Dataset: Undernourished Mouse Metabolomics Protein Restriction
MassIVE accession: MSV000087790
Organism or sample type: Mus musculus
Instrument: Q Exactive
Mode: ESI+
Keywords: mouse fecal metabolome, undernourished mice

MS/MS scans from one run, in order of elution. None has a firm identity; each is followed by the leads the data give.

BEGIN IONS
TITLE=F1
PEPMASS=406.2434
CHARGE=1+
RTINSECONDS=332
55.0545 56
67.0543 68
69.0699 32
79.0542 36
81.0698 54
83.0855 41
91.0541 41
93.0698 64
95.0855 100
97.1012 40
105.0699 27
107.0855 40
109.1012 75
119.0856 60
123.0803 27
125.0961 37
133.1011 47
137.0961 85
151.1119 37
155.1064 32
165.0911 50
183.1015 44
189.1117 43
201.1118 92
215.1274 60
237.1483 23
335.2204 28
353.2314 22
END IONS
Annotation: Fragments: 201.1118 C10H17O4+, 137.0961 C9H13O+, 95.0855 C7H11+. Likely formula C19H32O8 ([M+NH4]+, ion C19H36NO8+).

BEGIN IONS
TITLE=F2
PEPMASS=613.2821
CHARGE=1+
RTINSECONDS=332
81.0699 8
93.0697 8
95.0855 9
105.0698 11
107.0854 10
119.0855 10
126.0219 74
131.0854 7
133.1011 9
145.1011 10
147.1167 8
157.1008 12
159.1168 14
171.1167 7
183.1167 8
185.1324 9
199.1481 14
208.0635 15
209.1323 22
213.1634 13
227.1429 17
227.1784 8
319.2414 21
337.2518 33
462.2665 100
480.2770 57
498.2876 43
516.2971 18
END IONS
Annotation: Composition C26H49N2O10S2+; not identified further. Likely class: Steroids and steroid derivatives.

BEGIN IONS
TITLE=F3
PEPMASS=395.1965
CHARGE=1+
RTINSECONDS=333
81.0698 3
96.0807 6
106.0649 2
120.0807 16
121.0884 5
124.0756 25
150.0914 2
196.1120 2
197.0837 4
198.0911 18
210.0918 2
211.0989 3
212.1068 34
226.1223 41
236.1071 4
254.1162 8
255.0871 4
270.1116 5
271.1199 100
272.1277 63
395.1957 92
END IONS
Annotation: Likely formula C23H26N2O4 ([M+H]+, ion C23H27N2O4+). This scan alone may not settle the call.

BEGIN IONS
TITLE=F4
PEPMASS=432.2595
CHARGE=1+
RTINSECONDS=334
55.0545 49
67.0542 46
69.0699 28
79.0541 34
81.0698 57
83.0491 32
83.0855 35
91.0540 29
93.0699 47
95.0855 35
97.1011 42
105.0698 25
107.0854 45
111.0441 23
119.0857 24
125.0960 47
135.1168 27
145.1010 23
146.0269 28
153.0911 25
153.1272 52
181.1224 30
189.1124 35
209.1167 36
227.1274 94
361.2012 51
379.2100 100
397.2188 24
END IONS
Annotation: Best ion formula, uncertain: C21H38NO8+. This ion alone may not settle the call.

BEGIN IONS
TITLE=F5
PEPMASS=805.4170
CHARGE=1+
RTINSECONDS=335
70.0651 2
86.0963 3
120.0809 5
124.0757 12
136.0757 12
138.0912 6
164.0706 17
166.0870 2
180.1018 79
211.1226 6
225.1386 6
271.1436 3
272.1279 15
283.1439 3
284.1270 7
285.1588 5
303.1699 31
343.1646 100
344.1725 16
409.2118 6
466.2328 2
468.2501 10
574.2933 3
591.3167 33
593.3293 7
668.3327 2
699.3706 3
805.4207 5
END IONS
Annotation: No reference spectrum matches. No confident formula. Small ions: 138.0912 C8H12NO+, 136.0757 C8H10NO+, 124.0757 C7H10NO+, 120.0809 C8H10N+.

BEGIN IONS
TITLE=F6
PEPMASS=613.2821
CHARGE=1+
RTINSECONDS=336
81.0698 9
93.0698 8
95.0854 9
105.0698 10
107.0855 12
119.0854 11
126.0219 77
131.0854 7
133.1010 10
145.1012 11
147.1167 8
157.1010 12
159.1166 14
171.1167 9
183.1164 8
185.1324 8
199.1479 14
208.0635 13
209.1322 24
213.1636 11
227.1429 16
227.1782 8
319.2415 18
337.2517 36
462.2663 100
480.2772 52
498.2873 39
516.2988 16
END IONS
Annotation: Fragment formulas: 516.2988 C26H46NO7S+, 227.1429 C16H19O+, 208.0635 C7H14NO4S+, 199.1479 C15H19+, 159.1166 C12H15+, 126.0219 C2H8NO3S+. Composition C26H49N2O10S2+; not identified further. Likely class: Steroids and steroid derivatives.

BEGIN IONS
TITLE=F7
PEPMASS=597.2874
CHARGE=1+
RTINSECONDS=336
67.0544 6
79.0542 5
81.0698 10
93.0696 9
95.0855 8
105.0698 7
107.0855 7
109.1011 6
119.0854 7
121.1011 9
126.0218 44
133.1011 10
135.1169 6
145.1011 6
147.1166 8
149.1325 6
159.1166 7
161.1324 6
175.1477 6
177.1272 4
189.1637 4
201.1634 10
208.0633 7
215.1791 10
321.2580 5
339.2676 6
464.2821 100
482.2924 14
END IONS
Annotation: Main product ions: 215.1791 C16H23+, 133.1011 C10H13+, 126.0218 C2H8NO3S+, 81.0698 C6H9+. Composition C26H49N2O9S2+; not identified further.

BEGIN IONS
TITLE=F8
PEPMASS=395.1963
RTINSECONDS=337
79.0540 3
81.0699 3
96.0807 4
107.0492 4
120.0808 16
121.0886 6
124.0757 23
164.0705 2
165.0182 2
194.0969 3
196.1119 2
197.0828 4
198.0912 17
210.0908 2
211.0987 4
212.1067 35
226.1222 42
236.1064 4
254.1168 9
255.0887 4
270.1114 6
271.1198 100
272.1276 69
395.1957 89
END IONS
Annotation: Best ion formula, uncertain: C23H27N2O4+. The call may need more than this one scan.

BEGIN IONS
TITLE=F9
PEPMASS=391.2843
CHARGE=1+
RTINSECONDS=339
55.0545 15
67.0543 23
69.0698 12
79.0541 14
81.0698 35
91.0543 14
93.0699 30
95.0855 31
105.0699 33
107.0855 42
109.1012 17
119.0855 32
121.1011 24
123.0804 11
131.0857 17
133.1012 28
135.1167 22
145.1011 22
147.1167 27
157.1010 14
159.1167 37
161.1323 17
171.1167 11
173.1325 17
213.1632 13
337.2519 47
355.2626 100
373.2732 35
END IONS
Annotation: Fragment formulas: 355.2626 C24H35O2+, 337.2519 C24H33O+, 159.1167 C12H15+, 107.0855 C8H11+. Likely formula C24H38O4 ([M+H]+, ion C24H39O4+). Likely class: Steroids and steroid derivatives.
Chance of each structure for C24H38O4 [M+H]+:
  Apocholic acid, CC(CCC(=O)O)C1CCC2=C3CCC4CC(O)CCC4(C)C3CC(O)C21C, p=30%
  CC(CCC(=O)O)C1CCC2C3CCC4CCCCC4(C)C3C(=O)C(O)C12C, p=8%
  3beta-Hydroxy-11-oxo-5beta-cholan-24-oic Acid, CC(CCC(=O)O)C1CCC2C3CCC4CC(O)CCC4(C)C3C(=O)CC12C, p=6%
  3a,7k-chenodeoxy-cholic-acid, CC(CCC(=O)O)C1CCC2C3C(=O)CC4CC(O)CCC4(C)C3CCC12C, p=4%
  not listed, p=52%

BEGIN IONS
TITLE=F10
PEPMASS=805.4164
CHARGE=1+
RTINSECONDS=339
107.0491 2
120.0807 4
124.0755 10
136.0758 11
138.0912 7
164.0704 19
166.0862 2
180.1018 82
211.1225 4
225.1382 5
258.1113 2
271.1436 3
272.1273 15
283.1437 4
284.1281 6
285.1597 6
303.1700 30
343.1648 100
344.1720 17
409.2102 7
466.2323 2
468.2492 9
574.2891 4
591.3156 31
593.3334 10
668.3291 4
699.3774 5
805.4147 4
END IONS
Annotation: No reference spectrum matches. No confident formula. Small ions: 138.0912 C8H12NO+, 136.0758 C8H10NO+, 124.0755 C7H10NO+.

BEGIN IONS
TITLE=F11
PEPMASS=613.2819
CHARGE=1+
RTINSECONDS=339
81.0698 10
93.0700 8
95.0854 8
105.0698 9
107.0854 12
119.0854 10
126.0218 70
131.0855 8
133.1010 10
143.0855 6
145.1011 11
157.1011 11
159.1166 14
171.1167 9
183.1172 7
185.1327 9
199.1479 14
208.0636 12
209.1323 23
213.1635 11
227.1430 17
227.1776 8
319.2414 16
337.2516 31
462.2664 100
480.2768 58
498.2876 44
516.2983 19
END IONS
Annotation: Fragments: 516.2983 C26H46NO7S+, 227.1430 C16H19O+, 208.0636 C7H14NO4S+, 199.1479 C15H19+, 159.1166 C12H15+, 126.0218 C2H8NO3S+. Composition C26H49N2O10S2+; not identified further. Likely class: Steroids and steroid derivatives.

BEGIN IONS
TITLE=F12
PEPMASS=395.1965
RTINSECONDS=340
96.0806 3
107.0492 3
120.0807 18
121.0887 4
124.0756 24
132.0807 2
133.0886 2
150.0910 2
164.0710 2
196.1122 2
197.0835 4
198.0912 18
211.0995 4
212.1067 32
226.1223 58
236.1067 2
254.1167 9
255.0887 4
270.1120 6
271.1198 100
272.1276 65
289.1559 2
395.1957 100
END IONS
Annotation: Likely formula C23H26N2O4 ([M+H]+, ion C23H27N2O4+). This scan alone may not settle the call.

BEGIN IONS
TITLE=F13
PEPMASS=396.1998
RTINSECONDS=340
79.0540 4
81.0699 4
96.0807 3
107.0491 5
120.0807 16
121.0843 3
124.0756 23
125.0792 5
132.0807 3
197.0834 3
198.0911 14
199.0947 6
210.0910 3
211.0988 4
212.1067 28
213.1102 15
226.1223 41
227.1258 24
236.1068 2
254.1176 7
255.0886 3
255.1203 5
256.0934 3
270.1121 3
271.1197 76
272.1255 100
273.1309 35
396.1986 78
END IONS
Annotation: Best ion formula, uncertain: C23H27N2O4+. The selected precursor is its M+1 isotope peak.

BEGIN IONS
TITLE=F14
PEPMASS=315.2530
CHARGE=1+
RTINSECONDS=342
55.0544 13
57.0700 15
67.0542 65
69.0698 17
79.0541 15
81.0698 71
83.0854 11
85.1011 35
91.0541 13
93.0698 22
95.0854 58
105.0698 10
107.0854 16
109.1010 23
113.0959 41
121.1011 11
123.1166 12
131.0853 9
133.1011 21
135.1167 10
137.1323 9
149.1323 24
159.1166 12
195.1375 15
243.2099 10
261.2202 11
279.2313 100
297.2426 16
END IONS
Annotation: Peaks explained: 279.2313 C18H31O2+, 81.0698 C6H9+, 67.0542 C5H7+. Likely formula C18H34O4 ([M+H]+, ion C18H35O4+). Likely class: Fatty Acyls.

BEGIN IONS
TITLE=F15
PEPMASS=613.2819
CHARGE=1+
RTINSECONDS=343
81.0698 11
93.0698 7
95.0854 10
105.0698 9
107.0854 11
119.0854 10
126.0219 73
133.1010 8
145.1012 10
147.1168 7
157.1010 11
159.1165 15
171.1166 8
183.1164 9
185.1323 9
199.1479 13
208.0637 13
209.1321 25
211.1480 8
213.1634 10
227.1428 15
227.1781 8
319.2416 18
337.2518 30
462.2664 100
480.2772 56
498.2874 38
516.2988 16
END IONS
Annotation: Fragments: 516.2988 C26H46NO7S+, 227.1428 C16H19O+, 159.1165 C12H15+, 126.0219 C2H8NO3S+. Composition C26H49N2O10S2+; not identified further. Likely class: Steroids and steroid derivatives.
